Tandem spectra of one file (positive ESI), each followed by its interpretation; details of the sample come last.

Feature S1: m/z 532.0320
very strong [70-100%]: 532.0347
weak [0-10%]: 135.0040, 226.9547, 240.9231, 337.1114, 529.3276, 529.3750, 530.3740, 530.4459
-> Likely inorganic or metal-containing ion. This scan alone may not settle the call. Confidence 0.76. It comes off at 9.6 min.

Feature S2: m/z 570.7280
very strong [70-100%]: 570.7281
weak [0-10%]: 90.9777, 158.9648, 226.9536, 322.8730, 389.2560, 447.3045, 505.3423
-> Likely inorganic or metal-containing ion. Confidence 0.80. It comes off at 10.0 min.

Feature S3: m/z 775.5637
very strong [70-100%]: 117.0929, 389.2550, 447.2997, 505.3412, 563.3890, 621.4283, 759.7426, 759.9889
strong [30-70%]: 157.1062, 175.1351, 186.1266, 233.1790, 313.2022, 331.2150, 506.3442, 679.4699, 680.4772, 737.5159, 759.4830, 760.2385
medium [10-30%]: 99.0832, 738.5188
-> Small ions: 117.0929 C6H13O2+. No confident formula. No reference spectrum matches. It comes off at 9.6 min.

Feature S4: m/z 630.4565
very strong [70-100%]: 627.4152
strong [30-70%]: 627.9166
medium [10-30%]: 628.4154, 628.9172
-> Best ion formula, uncertain: C32H65NNaO9+. This ion alone may not settle the call. Much of the strong signal is not assigned to this ion. It comes off at 8.6 min.

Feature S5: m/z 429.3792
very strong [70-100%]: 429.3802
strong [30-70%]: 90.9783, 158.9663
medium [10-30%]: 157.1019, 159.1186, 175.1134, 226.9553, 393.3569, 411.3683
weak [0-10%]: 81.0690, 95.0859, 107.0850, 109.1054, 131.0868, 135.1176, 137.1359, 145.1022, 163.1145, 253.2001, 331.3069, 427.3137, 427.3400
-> Neutral losses: H2O to 411.3683, 2 H2O to 393.3569. No confident formula. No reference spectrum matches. It comes off at 9.5 min.

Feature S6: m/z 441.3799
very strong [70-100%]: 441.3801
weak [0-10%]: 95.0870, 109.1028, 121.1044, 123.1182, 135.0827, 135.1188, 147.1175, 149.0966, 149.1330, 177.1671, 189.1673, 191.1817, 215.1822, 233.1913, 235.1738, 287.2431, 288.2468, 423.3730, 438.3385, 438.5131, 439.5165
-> Neutral losses: H2O to 423.3730. Small ions: 135.1188 C10H15+, 123.1182 C9H15+, 109.1028 C8H13+, 95.0870 C7H11+. No confident formula. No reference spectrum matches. It comes off at 8.9 min.

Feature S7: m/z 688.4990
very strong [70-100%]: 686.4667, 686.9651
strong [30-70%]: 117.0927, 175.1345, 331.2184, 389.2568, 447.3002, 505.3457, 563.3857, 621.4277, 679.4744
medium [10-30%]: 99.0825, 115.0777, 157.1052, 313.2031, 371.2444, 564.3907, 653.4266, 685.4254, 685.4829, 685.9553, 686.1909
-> Small ions: 99.0825 C6H11O+. No confident formula. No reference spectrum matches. It comes off at 9.0 min.

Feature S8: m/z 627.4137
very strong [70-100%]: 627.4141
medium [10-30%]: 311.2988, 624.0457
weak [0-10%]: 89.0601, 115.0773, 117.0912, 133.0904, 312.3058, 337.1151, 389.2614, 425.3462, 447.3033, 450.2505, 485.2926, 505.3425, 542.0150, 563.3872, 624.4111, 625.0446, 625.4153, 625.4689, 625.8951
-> Small ions: 115.0773 C6H11O2+, 89.0601 C4H9O2+. No confident formula. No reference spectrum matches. It comes off at 8.7 min.

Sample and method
Source: Homo sapiens
Acquired on: impact
Study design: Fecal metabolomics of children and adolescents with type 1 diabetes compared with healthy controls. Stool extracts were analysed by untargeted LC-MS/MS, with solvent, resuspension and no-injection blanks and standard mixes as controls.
Method: C18 reverse phase, positive ESI, Bruker Maxis Impact
Extract: methanol-water (1:1)
Clinical group: healthy
Material: feces
Project: SEED Grants - - Fecal
